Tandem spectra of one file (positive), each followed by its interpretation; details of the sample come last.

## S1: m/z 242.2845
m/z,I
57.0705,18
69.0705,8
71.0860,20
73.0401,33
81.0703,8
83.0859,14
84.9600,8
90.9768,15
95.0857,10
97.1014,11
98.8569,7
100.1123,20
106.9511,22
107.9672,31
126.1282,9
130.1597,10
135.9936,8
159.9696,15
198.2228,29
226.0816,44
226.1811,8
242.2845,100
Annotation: Main product ions: 198.2228 C13H28N+, 71.0860 C5H11+. Composition C16H36N+; not identified further. Elutes at 4.5 min.

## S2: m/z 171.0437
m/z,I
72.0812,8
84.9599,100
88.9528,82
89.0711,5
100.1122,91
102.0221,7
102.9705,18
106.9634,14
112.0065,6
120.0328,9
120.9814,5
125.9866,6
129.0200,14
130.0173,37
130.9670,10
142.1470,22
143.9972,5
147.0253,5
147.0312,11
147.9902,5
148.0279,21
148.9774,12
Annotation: No confident match or formula. Elutes at 0.2 min.

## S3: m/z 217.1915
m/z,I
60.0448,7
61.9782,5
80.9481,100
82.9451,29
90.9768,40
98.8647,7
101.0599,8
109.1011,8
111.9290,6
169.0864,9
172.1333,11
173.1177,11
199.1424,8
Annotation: Losses from the precursor: C2H7N to 172.1333. By mass alone: 109.1011 C8H13+, 101.0599 C5H9O2+, 60.0448 C2H6NO+. Elutes at 2.6 min.

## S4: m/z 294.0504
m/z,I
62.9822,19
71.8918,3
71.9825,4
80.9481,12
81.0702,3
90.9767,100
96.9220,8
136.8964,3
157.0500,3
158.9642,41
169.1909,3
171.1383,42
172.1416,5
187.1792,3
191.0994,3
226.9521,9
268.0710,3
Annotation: Likely inorganic or metal-containing ion. Confidence 0.80. Elutes at 4.2 min.

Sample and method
Species: Homo sapiens
Instrument: Q Exactive
Sample: material: serum
Project: U19 T1000 Serum Untargeted Metabolomics
